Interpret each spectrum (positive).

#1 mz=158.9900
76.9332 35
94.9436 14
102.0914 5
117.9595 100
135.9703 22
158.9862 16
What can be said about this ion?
Reads as inorganic or metal-containing ion. Confidence 0.80. Observed at 6.9 min.

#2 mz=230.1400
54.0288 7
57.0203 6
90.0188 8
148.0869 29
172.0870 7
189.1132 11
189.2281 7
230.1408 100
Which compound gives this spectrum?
Ion formula probably C12H16N5+. This spectrum alone may not be enough to confirm it. Confidence 0.84. Observed at 7.1 min.
Fragment ions: m/z 148.0869 C8H10N3+ (loss of C4H6N2); m/z 172.0870 C10H10N3+ (loss of C2H6N2); m/z 189.1132 C10H13N4+ (loss of C2H3N); m/z 230.1408 C12H16N5+ (precursor)

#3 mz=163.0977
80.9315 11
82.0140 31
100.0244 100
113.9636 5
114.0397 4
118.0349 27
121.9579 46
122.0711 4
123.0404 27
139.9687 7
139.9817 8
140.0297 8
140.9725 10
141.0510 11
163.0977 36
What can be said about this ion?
Ion formula probably C8H11N4+. This spectrum alone may not be enough to confirm it. Much of the strong signal is not assigned to this ion. Observed at 6.1 min.

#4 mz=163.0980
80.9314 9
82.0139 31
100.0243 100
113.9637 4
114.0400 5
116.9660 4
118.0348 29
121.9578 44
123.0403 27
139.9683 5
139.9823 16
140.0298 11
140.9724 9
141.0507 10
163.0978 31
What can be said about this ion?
Ion formula probably C8H11N4+. This spectrum alone may not be enough to confirm it. Much of the strong signal is not assigned to this ion. Observed at 5.5 min.

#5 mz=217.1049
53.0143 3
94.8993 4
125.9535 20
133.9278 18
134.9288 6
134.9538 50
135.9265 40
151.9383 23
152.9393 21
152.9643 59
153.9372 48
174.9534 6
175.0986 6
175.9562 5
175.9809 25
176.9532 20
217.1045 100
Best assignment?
Reads as inorganic or metal-containing ion. Confidence 0.80. Observed at 6.2 min.

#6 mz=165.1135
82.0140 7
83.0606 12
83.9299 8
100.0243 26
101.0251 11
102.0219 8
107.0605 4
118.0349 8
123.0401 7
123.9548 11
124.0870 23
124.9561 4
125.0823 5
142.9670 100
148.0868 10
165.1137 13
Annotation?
Ion formula probably C8H13N4+. A better scan would help confirm this. Much of the strong signal is not assigned to this ion. Observed at 6.1 min.

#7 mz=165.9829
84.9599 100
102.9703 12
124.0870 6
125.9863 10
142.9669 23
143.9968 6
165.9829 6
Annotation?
Reads as inorganic or metal-containing ion. Confidence 0.80. Observed at 6.1 min.

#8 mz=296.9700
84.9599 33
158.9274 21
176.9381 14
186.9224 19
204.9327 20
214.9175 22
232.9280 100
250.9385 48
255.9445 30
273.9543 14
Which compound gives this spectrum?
Reads as inorganic or metal-containing ion. Confidence 0.80. Observed at 6.8 min.

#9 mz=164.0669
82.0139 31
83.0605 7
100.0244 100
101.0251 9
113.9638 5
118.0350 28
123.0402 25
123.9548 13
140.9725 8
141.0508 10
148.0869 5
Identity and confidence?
Probably not a sample metabolite as such: magnesium adduct ion, MgC6H10N3O+. Confidence 0.56. Observed at 5.9 min.

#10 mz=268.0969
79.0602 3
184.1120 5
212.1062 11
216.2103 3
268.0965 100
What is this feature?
Composition C16H14NO3+; not identified further. Confidence 0.92. Observed at 6.4 min.
Chance of each structure: Coumarin 343, O=C(O)c1cc2cc3c4c(c2oc1=O)CCCN4CCC3 as [M+H-H2O]+, p=0.30; 1-(4-methoxyphenyl)-4-phenylazetidine-2,3-dione, COc1ccc(N2C(=O)C(=O)C2c2ccccc2)cc1 as [M+H]+, p=0.04; something else, p=0.66
Fragment ions: m/z 184.1120 C13H14N+ (loss of C3O3); m/z 212.1062 C14H14NO+ (loss of C2O2); m/z 268.0965 C16H14NO3+ (precursor)

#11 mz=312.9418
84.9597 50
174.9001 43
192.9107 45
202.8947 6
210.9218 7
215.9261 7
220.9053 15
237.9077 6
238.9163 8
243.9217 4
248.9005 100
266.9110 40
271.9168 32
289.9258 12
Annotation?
Reads as inorganic or metal-containing ion. Confidence 0.80. Observed at 7.0 min.

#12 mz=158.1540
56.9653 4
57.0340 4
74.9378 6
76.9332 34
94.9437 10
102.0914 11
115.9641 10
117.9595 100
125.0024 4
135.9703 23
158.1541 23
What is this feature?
Ion formula probably C9H20NO+. Much of the strong signal is not assigned to this ion. Observed at 6.7 min.

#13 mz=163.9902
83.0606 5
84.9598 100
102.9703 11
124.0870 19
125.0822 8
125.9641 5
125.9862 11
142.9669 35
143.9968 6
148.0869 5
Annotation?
Reads as inorganic or metal-containing ion. Confidence 0.80. Observed at 7.3 min.

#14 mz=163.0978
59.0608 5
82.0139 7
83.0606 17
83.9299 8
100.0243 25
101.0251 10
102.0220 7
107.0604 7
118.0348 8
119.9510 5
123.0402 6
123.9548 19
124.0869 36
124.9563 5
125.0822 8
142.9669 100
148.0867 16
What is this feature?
Ion formula probably C8H11N4+. This spectrum alone may not be enough to confirm it. Much of the strong signal is not assigned to this ion. Observed at 6.7 min.

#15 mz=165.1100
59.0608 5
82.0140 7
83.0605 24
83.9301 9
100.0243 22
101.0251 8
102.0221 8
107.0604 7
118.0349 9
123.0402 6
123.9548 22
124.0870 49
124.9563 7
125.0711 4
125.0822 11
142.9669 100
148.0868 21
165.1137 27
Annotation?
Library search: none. Formula: undetermined. Observed at 7.2 min.

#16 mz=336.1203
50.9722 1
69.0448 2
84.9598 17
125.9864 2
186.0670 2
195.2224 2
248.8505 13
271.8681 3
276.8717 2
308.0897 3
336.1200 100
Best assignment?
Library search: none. Formula: undetermined. Mass differences fit C2H4 to 308.0897. Observed at 6.4 min.

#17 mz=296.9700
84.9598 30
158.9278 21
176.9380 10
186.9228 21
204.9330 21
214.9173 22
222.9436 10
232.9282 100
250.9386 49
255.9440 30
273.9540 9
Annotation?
Reads as inorganic or metal-containing ion. Confidence 0.80. Observed at 5.8 min.

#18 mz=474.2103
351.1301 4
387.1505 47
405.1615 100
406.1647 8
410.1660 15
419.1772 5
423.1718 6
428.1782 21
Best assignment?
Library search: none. Formula candidates: C18H37NO11P+, score 0.09. Observed at 6.1 min.

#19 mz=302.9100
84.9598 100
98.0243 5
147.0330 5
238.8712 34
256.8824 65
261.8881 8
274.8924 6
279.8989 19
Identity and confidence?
Reads as inorganic or metal-containing ion. Confidence 0.80. Observed at 7.0 min.

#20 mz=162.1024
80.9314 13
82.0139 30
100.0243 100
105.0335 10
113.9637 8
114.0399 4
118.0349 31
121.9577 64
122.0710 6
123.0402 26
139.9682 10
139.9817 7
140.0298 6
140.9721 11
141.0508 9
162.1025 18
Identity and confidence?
Ion formula probably C9H12N3+. This spectrum alone may not be enough to confirm it. Much of the strong signal is not assigned to this ion. Observed at 6.7 min.

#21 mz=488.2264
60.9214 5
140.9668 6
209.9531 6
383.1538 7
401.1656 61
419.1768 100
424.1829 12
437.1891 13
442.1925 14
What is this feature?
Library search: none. Formula candidates: C19H39NO11P+, score 0.12. Observed at 6.5 min.

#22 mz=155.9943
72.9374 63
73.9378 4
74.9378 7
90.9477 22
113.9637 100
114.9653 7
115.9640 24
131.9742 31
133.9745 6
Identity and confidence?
Reads as inorganic or metal-containing ion. Confidence 0.80. Observed at 7.0 min.

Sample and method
Source: Mus musculus
Instrument: Q Exactive
Extract: methanol-water (4:1)
Strain: C57BL/6N
Material: serum
Method: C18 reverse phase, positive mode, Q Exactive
Title: ONR Primary - plasma
MassIVE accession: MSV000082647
